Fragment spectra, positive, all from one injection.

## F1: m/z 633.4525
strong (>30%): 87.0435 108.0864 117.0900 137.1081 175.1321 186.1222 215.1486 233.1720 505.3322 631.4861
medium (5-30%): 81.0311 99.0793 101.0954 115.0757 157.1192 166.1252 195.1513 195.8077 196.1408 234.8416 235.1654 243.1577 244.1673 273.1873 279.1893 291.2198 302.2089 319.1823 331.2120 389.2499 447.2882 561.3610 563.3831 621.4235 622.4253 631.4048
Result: Fragments with one fitting formula: 115.0757 C6H11O2+, 87.0435 C4H7O2+. Retention time: 587 s.

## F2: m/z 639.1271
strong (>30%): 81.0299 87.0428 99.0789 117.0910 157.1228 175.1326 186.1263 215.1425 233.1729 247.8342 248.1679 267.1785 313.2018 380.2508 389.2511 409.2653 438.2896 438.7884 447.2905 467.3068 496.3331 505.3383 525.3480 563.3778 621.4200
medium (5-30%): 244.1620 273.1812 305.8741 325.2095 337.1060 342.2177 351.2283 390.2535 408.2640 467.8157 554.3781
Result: Fragments with one fitting formula: 157.1228 C9H17O2+, 117.0910 C6H13O2+. Retention time: 587 s.

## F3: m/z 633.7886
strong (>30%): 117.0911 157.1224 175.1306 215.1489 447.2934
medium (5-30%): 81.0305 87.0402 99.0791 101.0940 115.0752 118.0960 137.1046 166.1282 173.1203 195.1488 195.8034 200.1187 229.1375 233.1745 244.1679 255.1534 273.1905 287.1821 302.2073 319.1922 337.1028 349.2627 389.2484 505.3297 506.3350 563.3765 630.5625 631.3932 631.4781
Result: Fragments with one fitting formula: 157.1224 C9H17O2+, 117.0911 C6H13O2+. Retention time: 585 s.

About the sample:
Organism: Homo sapiens
Acquired on: maXis
Study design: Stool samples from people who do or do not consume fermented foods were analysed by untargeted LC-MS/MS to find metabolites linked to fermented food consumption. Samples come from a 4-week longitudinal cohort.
Sample: material: feces
Dataset: Danone fermentation study
